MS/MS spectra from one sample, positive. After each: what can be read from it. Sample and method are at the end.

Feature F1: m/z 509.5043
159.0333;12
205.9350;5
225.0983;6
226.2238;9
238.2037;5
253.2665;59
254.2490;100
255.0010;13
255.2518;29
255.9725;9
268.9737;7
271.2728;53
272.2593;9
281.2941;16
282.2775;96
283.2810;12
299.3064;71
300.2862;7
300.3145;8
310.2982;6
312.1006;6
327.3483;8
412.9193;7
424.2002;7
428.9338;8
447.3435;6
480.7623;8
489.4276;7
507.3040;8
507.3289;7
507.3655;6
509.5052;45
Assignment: Likely N-[2-(tetradecanoylamino)ethyl]hexadecanamide, CCCCCCCCCCCCCCCC(=O)NCCNC(=O)CCCCCCCCCCCCC or a close isomer (C32H64N2O2, [M+H]+). Likely class: Fatty Acyls. Confidence 0.75. RT = 559 s.
Peak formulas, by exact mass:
m/z 254.2490 C16H32NO+
m/z 271.2728 C16H35N2O+
m/z 272.2593 C16H34NO2+
m/z 281.2941 C18H37N2+
m/z 282.2775 C18H36NO+
m/z 299.3064 C18H39N2O+
m/z 300.2862 C18H38NO2+
m/z 509.5052 precursor
Candidates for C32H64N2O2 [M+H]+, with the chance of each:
0.75 N-[2-(tetradecanoylamino)ethyl]hexadecanamide, CCCCCCCCCCCCCCCC(=O)NCCNC(=O)CCCCCCCCCCCCC
0.25 none of these

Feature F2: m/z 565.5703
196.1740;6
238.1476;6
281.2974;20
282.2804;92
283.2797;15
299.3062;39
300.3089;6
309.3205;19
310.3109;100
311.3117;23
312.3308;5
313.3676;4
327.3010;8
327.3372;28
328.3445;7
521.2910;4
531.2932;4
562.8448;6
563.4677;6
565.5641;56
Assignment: Likely N-[2-(hexadecanoylamino)ethyl]octadecanamide, CCCCCCCCCCCCCCCCCC(=O)NCCNC(=O)CCCCCCCCCCCCCCC or a close isomer (C36H72N2O2, [M+H]+). Confidence 0.72. RT = 564 s.
Peak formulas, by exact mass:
m/z 281.2974 C18H37N2+
m/z 282.2804 C18H36NO+
m/z 299.3062 C18H39N2O+
m/z 310.3109 C20H40NO+
m/z 327.3010 C19H39N2O2+
m/z 327.3372 C20H43N2O+
m/z 565.5641 precursor
Candidates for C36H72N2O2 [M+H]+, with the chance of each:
0.72 N-[2-(hexadecanoylamino)ethyl]octadecanamide, CCCCCCCCCCCCCCCCCC(=O)NCCNC(=O)CCCCCCCCCCCCCCC
0.28 none of these

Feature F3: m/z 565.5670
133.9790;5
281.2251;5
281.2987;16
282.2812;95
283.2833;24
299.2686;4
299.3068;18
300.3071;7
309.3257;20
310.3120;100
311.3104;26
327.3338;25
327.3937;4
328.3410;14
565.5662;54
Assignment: Likely N-[2-(hexadecanoylamino)ethyl]octadecanamide, CCCCCCCCCCCCCCCCCC(=O)NCCNC(=O)CCCCCCCCCCCCCCC or a close isomer (C36H72N2O2, [M+H]+). Confidence 0.72. RT = 565 s.
Peak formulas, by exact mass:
m/z 282.2812 C18H36NO+
m/z 299.2686 C17H35N2O2+
m/z 299.3068 C18H39N2O+
m/z 309.3257 C20H41N2+
m/z 310.3120 C20H40NO+
m/z 327.3338 C20H43N2O+
m/z 565.5662 precursor
Candidates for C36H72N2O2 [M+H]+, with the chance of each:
0.72 N-[2-(hexadecanoylamino)ethyl]octadecanamide, CCCCCCCCCCCCCCCCCC(=O)NCCNC(=O)CCCCCCCCCCCCCCC
0.28 none of these

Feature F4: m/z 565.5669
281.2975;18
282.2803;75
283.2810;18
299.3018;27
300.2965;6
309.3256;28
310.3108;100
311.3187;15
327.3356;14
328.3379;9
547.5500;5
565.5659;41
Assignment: Likely N-[2-(hexadecanoylamino)ethyl]octadecanamide, CCCCCCCCCCCCCCCCCC(=O)NCCNC(=O)CCCCCCCCCCCCCCC or a close isomer (C36H72N2O2, [M+H]+). Confidence 0.72. RT = 565 s.
Peak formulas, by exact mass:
m/z 282.2803 C18H36NO+
m/z 299.3018 C18H39N2O+
m/z 309.3256 C20H41N2+
m/z 310.3108 C20H40NO+
m/z 327.3356 C20H43N2O+
m/z 547.5500 C36H71N2O+ loss of H2O
m/z 565.5659 precursor
Candidates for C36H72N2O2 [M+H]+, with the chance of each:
0.72 N-[2-(hexadecanoylamino)ethyl]octadecanamide, CCCCCCCCCCCCCCCCCC(=O)NCCNC(=O)CCCCCCCCCCCCCCC
0.28 none of these

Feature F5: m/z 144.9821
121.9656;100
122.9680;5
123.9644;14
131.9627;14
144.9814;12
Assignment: Likely inorganic or metal-containing ion. Confidence 0.80. RT = 567 s

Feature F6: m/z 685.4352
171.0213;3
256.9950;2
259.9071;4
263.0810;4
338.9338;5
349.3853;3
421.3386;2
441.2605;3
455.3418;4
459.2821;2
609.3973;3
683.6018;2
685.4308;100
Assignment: Tentative composition C42H63NaO4P+. Likely class: Organic phosphoric acids and derivatives. This ion alone may not settle the call. Confidence 0.82. RT = 571 s.
Peak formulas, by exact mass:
m/z 256.9950 C11H7NaO4P+
m/z 349.3853 C25H49+
m/z 609.3973 C36H59NaO4P+ loss of C6H4
m/z 685.4308 precursor

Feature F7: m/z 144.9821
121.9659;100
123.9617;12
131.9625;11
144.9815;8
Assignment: Likely inorganic or metal-containing ion. Confidence 0.80. RT = 571 s

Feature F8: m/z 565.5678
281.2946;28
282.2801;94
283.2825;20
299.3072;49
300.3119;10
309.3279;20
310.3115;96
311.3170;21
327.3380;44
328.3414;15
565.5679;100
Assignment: Likely N-[2-(hexadecanoylamino)ethyl]octadecanamide, CCCCCCCCCCCCCCCCCC(=O)NCCNC(=O)CCCCCCCCCCCCCCC or a close isomer (C36H72N2O2, [M+H]+). Likely class: Fatty Acyls. Confidence 0.73. RT = 571 s.
Peak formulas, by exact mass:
m/z 281.2946 C18H37N2+
m/z 282.2801 C18H36NO+
m/z 299.3072 C18H39N2O+
m/z 309.3279 C20H41N2+
m/z 310.3115 C20H40NO+
m/z 327.3380 C20H43N2O+
m/z 565.5679 precursor
Candidates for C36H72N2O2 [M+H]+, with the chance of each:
0.73 N-[2-(hexadecanoylamino)ethyl]octadecanamide, CCCCCCCCCCCCCCCCCC(=O)NCCNC(=O)CCCCCCCCCCCCCCC
0.27 none of these

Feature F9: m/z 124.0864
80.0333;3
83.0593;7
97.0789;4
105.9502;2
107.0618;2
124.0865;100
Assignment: Ion formula C6H10N3+; adduct and structure open. RT = 571 s

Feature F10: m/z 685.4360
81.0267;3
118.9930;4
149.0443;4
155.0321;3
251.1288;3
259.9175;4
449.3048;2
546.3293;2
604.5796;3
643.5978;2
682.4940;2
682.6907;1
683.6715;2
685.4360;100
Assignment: Ion formula C42H63NaO4P+; adduct and structure open. This ion alone may not settle the call. RT = 572 s

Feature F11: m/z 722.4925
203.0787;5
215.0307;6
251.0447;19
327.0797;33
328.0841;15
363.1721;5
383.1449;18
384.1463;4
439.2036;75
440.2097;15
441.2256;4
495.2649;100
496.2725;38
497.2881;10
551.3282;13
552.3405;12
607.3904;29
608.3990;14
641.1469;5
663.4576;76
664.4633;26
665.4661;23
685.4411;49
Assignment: Tentative composition C44H69NO5P+. Confidence 0.58. RT = 572 s.
Peak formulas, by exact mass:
m/z 251.0447 C12H12O4P+
m/z 439.2036 C26H32O4P+
m/z 495.2649 C30H40O4P+
m/z 551.3282 C34H48O4P+
m/z 607.3904 C38H56O4P+
m/z 663.4576 C42H64O4P+ loss of C2H5NO
m/z 665.4661 C42H66O4P+ loss of C2H3NO

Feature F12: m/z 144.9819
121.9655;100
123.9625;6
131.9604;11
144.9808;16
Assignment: Likely inorganic or metal-containing ion. Confidence 0.80. RT = 578 s

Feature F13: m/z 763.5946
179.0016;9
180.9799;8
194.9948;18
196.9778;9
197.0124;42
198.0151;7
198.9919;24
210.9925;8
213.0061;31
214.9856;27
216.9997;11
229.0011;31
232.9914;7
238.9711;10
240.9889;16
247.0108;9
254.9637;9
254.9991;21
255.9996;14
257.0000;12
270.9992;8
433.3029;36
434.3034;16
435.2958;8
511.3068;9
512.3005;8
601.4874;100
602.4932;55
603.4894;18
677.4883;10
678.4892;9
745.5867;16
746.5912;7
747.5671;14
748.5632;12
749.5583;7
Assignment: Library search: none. No formula scored well. Losses from the precursor: H2O to 745.5867. RT = 580 s

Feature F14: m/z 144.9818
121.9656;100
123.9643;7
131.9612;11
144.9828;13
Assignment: Likely inorganic or metal-containing ion. Confidence 0.80. RT = 580 s

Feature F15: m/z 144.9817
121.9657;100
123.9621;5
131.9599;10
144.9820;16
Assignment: Likely inorganic or metal-containing ion. Confidence 0.80. RT = 581 s

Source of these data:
Acquired on: maXis 4G
Sample metadata: run type: blank
Study: AMG Bloom Attack
